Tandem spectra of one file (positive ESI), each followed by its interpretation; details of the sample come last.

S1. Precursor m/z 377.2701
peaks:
  95.0855: 309  # C7H11+
  99.0441: 596  # C5H7O2+
  107.0855: 447  # C8H11+
  109.0648: 333  # C7H9O+
  109.1011: 318  # C8H13+
  119.0854: 322  # C9H11+
  121.1012: 286  # C9H13+
  123.0804: 286  # C8H11O+
  125.0961: 699  # C8H13O+
  127.1117: 1000  # C8H15O+
  133.1012: 340  # C10H13+
  145.1014: 342  # C11H13+
  147.1169: 313  # C11H15+
  149.0961: 296  # C10H13O+
  155.1067: 493  # C9H15O2+
  171.1168: 302  # C13H15+
  189.1277: 299  # C13H17O+
  359.2583: 325  # C23H35O3+ (loss of H2O)
Call: Tentative composition C23H37O4+. This ion alone may not settle the call. Observed at 4.2 min.

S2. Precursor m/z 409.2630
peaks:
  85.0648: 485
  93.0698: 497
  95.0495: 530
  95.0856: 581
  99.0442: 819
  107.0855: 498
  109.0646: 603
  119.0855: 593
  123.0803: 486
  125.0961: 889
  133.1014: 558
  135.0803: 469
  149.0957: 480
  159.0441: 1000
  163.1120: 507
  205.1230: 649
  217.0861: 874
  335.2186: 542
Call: Tentative composition C19H38NO8+. Observed at 4.2 min.

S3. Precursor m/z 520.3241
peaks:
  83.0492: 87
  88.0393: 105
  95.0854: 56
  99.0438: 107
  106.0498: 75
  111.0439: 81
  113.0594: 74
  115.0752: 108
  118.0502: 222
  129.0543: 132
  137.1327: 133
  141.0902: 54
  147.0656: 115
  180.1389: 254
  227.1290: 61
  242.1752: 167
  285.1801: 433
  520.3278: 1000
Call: Small ions: 137.1327 C10H17+, 118.0502 C4H8NO3+, 106.0498 C3H8NO3+, 95.0854 C7H11+, 88.0393 C3H6NO2+, 83.0492 C5H7O+. Observed at 4.2 min.

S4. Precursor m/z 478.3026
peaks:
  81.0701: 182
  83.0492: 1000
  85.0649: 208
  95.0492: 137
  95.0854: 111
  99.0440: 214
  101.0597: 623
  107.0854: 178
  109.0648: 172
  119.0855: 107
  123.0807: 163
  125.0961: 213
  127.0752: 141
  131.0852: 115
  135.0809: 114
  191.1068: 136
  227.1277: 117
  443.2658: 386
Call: Tentative formulas, best first: C23H44NO9+ (score 0.09, explains 96%). Precursor loses H2O + NH3 to 443.2658. Small ions: 135.0809 C9H11O+, 131.0852 C10H11+, 125.0961 C8H13O+, 123.0807 C8H11O+, 119.0855 C9H11+, 109.0648 C7H9O+, 107.0854 C8H11+, 101.0597 C5H9O2+, 99.0440 C5H7O2+, 95.0854 C7H11+, 95.0492 C6H7O+, 85.0649 C5H9O+, 83.0492 C5H7O+, 81.0701 C6H9+. Observed at 4.3 min.

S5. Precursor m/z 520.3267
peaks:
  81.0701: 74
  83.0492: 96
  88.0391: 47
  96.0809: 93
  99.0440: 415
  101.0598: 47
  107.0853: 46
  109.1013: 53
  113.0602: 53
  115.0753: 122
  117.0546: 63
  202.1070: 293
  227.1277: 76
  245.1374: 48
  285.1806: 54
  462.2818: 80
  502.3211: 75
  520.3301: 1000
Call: Tentative formulas, best first: C29H46NO7+ (score 0.66, explains 86%). If C29H46NO7+: fragment formulas: 245.1374 C12H21O5+, 227.1277 C12H19O4+, 202.1070 C9H16NO4+, 117.0546 C5H9O3+, 115.0753 C6H11O2+, 113.0602 C6H9O2+, 109.1013 C8H13+, 107.0853 C8H11+, 101.0598 C5H9O2+, 99.0440 C5H7O2+, 96.0809 C6H10N+, 88.0391 C3H6NO2+, 83.0492 C5H7O+, 81.0701 C6H9+. Observed at 4.3 min.

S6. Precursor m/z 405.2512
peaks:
  93.0699: 68  # C7H9+
  95.0491: 68  # C6H7O+
  95.0855: 62  # C7H11+
  97.0648: 174  # C6H9O+
  99.0440: 100  # C5H7O2+
  107.0856: 110  # C8H11+
  109.0648: 73  # C7H9O+
  115.0753: 1000  # C6H11O2+
  119.0855: 69  # C9H11+
  121.1009: 59  # C9H13+
  123.0803: 82  # C8H11O+
  125.0959: 63  # C8H13O+
  137.0596: 129  # C8H9O2+
  141.0907: 187  # C8H13O2+
  149.0600: 68  # C9H9O2+
  159.1017: 725
  167.0705: 62
  273.1687: 158  # C15H24NNaO2+•
Call: Tentative composition C24H34N2NaO2+. This ion alone may not settle the call. Observed at 4.3 min.

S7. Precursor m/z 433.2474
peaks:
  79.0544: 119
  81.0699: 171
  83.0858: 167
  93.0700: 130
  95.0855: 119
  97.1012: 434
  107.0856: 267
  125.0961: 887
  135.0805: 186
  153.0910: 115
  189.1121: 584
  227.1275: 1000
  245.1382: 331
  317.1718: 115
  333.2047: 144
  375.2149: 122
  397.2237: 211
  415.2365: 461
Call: Probably not a sample metabolite as such: magnesium adduct ion, MgC18H39N3O5S+. Observed at 4.4 min.

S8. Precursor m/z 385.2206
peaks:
  81.0701: 30  # C6H9+
  83.0856: 84  # C6H11+
  93.0699: 27  # C7H9+
  95.0855: 237  # C7H11+
  97.1012: 83  # C7H13+
  107.0854: 32  # C8H11+
  109.1012: 62  # C8H13+
  111.0803: 41  # C7H11O+
  125.0960: 108  # C8H13O+
  135.0802: 21  # C9H11O+
  157.0862: 31  # C8H13O3+
  159.1018: 24  # C8H15O3+
  175.0962: 41  # C8H15O4+
  189.1120: 59  # C9H17O4+
  227.1278: 41  # C12H19O4+
  255.1570: 26
  313.1984: 181
  385.2199: 1000  # C20H33O7+ (precursor)
Call: Tentative composition C20H33O7+. This ion alone may not settle the call. Observed at 4.4 min.

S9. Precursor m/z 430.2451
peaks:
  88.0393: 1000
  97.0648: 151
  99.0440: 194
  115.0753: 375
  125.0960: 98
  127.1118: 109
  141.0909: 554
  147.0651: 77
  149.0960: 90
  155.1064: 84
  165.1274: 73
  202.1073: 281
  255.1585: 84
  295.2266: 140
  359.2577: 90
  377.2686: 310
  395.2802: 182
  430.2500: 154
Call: Small ions: 165.1274 C11H17O+, 149.0960 C10H13O+, 127.1118 C8H15O+, 125.0960 C8H13O+, 115.0753 C6H11O2+, 99.0440 C5H7O2+, 97.0648 C6H9O+, 88.0393 C3H6NO2+. Observed at 4.4 min.

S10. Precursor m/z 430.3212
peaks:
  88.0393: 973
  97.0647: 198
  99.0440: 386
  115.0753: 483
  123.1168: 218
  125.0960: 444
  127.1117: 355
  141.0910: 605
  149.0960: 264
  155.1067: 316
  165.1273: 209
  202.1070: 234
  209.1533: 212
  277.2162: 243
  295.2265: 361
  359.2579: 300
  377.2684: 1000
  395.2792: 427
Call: Small ions: 165.1273 C11H17O+, 155.1067 C9H15O2+, 149.0960 C10H13O+, 141.0910 C8H13O2+, 127.1117 C8H15O+, 125.0960 C8H13O+, 123.1168 C9H15+, 115.0753 C6H11O2+, 99.0440 C5H7O2+, 97.0647 C6H9O+, 88.0393 C3H6NO2+. Observed at 4.4 min.

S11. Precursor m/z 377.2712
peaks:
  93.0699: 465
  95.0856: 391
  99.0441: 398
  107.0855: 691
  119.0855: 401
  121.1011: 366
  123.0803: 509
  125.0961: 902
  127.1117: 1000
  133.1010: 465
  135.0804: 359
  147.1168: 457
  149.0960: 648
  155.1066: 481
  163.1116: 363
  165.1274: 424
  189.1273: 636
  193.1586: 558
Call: Tentative formulas, best first: C20H41O4S+ (score 0.89, explains 100%). If right, neutral C20H40O4S, [M+H]+. If C20H41O4S+: main product ions: 193.1586 C13H21O+, 189.1273 C13H17O+, 165.1274 C11H17O+, 163.1116 C11H15O+, 155.1066 C9H15O2+, 149.0960 C10H13O+, 147.1168 C11H15+, 135.0804 C9H11O+, 133.1010 C10H13+, 127.1117 C8H15O+, 125.0961 C8H13O+, 123.0803 C8H11O+, 121.1011 C9H13+, 119.0855 C9H11+, 107.0855 C8H11+, 99.0441 C5H7O2+, 95.0856 C7H11+, 93.0699 C7H9+. Observed at 4.5 min.

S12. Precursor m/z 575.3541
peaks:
  81.0699: 73  # C6H9+
  88.0393: 233  # C3H6NO2+
  101.0597: 317  # C5H9O2+
  106.0498: 165  # C3H8NO3+
  111.0440: 527  # C6H7O2+
  118.0498: 563  # C4H8NO3+
  129.0545: 1000  # C6H9O3+
  137.1324: 397  # C10H17+
  147.0651: 922  # C6H11O4+
  173.0806: 92  # C8H13O4+
  180.1382: 643  # C11H18NO+
  201.1119: 134  # C10H17O4+
  219.1225: 63  # C10H19O5+
  242.1750: 308  # C13H24NO3+
  267.1700: 165  # C14H23N2O3+
  285.1807: 534  # C14H25N2O4+
  291.1800: 81  # C14H27O6+
  295.2014: 332  # C16H27N2O3+
Call: Ion C28H51N2O10+, likely [M+H]+ of C28H50N2O10; structure open. Observed at 4.5 min.

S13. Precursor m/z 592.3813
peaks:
  81.0701: 124  # C6H9+
  88.0394: 276  # C3H6NO2+
  95.0855: 93  # C7H11+
  101.0597: 305  # C5H9O2+
  106.0498: 179  # C3H8NO3+
  111.0440: 407  # C6H7O2+
  118.0497: 564  # C4H8NO3+
  129.0545: 995  # C6H9O3+
  137.1325: 375  # C10H17+
  147.0651: 1000  # C6H11O4+
  180.1382: 747  # C11H18NO+
  201.1115: 207  # C10H17O4+
  242.1750: 390  # C13H24NO3+
  245.1374: 109  # C12H21O5+
  267.1708: 172  # C14H23N2O3+
  285.1807: 811  # C14H25N2O4+
  291.1805: 217  # C14H27O6+
  295.2009: 281  # C16H27N2O3+
Call: Tentative composition C28H54N3O10+. This ion alone may not settle the call. Observed at 4.5 min.

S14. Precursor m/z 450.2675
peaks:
  97.0648: 155  # C6H9O+
  115.0753: 1000  # C6H11O2+
  135.0806: 45  # C9H11O+
  169.0858: 390  # C9H13O3+
  205.1068: 36
  229.1439: 66  # C12H21O4+
Call: Tentative composition C21H40NO9+. Observed at 4.5 min.

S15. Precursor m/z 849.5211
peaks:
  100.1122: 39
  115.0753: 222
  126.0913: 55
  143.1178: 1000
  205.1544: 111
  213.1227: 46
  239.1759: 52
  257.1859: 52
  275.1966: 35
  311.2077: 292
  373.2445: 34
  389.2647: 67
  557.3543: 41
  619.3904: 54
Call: Small ions: 143.1178 C7H15N2O+, 126.0913 C7H12NO+, 115.0753 C6H11O2+. Observed at 4.5 min.

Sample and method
Study organism: Homo sapiens
Acquired on: Q Exactive
Sample: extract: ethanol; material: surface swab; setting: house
Title: Homechem LCMS data
Accession: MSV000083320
